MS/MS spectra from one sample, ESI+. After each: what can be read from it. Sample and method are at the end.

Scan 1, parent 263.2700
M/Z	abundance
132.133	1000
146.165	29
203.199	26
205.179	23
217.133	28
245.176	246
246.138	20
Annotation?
Ion formula probably C14H35N2O2+. This scan alone may not settle the call. Some main peaks are unassigned, so the spectrum may be mixed. Eluted at 13.5 min.

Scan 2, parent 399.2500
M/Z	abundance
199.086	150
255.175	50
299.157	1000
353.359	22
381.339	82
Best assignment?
Composition C18H40O7P+; not identified further. This scan alone may not settle the call. Some main peaks are unassigned, so the spectrum may be mixed. Eluted at 13.5 min.

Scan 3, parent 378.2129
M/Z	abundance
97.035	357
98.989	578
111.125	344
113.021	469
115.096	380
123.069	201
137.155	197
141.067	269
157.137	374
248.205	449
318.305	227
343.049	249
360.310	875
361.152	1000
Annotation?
Ion formula probably C17H32NO8+. This scan alone may not settle the call. Eluted at 13.6 min.

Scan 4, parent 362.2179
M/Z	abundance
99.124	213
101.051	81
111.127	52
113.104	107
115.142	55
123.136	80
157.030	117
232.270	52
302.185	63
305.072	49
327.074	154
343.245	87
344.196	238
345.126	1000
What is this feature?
Composition C17H32NO7+; not identified further. This scan alone may not settle the call. Eluted at 13.6 min.

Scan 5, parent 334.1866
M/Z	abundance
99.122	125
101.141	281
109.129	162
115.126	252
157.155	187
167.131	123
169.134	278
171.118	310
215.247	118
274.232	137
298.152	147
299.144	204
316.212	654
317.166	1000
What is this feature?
Ion formula probably C15H28NO7+. This scan alone may not settle the call. Eluted at 13.6 min.

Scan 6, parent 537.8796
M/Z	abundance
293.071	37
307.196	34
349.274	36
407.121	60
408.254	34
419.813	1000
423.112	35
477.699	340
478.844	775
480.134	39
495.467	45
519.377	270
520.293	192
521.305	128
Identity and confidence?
Likely inorganic or metal-containing ion. This scan alone may not settle the call. Estimated probability 0.78. Eluted at 13.6 min.

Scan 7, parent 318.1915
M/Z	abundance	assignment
95.085	58	C7H11+
97.065	394	C6H9O+
99.044	1000	C5H7O2+
101.060	146	C5H9O2+
111.081	61	C7H11O+
113.060	118	C6H9O2+
115.076	360	C6H11O2+
123.080	80	C8H11O+
127.076	48	C7H11O2+
137.096	63	C9H13O+
145.050	60	C6H9O4+
157.086	447	C8H13O3+
169.086	53	C9H13O3+
318.190	69	precursor
Annotation?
Likely formula C15H24O6 ([M+NH4]+, ion C15H28NO6+). Estimated probability 0.88. Eluted at 13.6 min.
Chance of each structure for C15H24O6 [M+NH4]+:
  CC=COC1C(C2COC(C)(C)O2)OC2OC(C)(C)OC21: 0.11
  something else: 0.89

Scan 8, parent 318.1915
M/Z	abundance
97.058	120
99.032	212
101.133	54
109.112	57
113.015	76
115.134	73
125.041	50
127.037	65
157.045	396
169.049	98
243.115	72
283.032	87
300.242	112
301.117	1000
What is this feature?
Composition C15H28NO6+; not identified further. This scan alone may not settle the call. Some main peaks are unassigned, so the spectrum may be mixed. Eluted at 13.7 min.

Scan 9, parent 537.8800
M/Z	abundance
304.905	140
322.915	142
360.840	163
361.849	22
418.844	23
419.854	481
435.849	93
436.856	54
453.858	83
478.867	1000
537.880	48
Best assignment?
Likely inorganic or metal-containing ion. Estimated probability 0.80. Eluted at 13.7 min.

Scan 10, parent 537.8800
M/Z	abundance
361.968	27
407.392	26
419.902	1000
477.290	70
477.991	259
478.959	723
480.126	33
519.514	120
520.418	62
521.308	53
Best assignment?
Likely inorganic or metal-containing ion. This scan alone may not settle the call. Estimated probability 0.78. Eluted at 13.7 min.

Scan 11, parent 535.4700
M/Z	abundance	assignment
95.085	92	C7H11+
97.101	58	C7H13+
109.101	113	C8H13+
111.117	29	C8H15+
121.101	75	C9H13+
123.117	55	C9H15+
135.117	62	C10H15+
149.133	22	C11H17+
191.180	52	C14H23+
209.190	119	C14H25O+
253.253	65	C17H33O+
417.858	29
476.871	92
535.473	1000	precursor
What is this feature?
Ion formula probably C34H63O4+. Eluted at 13.8 min.

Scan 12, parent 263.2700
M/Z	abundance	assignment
104.992	105
109.101	22
123.081	34
132.139	1000	C7H18NO+
137.096	23
146.154	22
203.107	26
205.085	20
217.159	22
245.117	33
245.154	58
245.191	20
245.227	28
Best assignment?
Ion formula probably C14H35N2O2+. Estimated probability 0.74. Eluted at 13.8 min.

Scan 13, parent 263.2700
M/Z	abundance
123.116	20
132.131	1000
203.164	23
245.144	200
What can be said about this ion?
Ion formula probably C14H35N2O2+. This scan alone may not settle the call. Some main peaks are unassigned, so the spectrum may be mixed. Eluted at 13.8 min.

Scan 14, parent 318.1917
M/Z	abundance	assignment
95.085	64	C7H11+
97.065	390	C6H9O+
99.044	1000	C5H7O2+
101.060	138	C5H9O2+
109.065	79	C7H9O+
111.044	43	C6H7O2+
113.060	103	C6H9O2+
115.075	315	C6H11O2+
123.081	101	C8H11O+
125.060	72	C7H9O2+
141.092	70	C8H13O2+
157.086	431	C8H13O3+
169.086	48	C9H13O3+
318.189	74	precursor
Best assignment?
Likely formula C15H24O6 ([M+NH4]+, ion C15H28NO6+). Estimated probability 0.88. Eluted at 13.8 min.
Chance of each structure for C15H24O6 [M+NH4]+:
  CC=COC1C(C2COC(C)(C)O2)OC2OC(C)(C)OC21: 0.11
  something else: 0.89

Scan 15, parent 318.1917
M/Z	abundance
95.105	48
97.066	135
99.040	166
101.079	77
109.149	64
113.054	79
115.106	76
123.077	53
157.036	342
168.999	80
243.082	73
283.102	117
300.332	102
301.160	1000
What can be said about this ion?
Composition C15H28NO6+; not identified further. This scan alone may not settle the call. Some main peaks are unassigned, so the spectrum may be mixed. Eluted at 13.9 min.

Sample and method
Organism or sample type: Homo sapiens
Mass spectrometer: LTQ Velos ETD
Study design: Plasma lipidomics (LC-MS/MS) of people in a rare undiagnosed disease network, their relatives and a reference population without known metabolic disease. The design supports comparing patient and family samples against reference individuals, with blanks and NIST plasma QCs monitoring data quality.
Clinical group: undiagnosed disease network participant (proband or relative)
Material: blood plasma
Method: LC-MS/MS lipidomics positive mode
Project: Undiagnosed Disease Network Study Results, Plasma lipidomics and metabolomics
